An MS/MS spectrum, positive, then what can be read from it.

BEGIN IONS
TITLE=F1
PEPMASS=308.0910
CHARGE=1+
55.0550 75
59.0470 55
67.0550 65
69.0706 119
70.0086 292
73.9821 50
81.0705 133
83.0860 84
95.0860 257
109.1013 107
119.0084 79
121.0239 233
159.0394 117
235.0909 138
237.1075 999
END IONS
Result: Tentative composition C18H14NO4+. A better scan would help confirm this. Some main peaks are unassigned, so the spectrum may be mixed. Retention 9.1 min.

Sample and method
Source: Papio
MS platform: Q Exactive
Preparation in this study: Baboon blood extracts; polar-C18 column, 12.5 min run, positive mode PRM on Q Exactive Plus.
Material: blood
Method: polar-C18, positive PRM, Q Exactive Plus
Data set: Massive UTEP BB Pos PRM 04192019
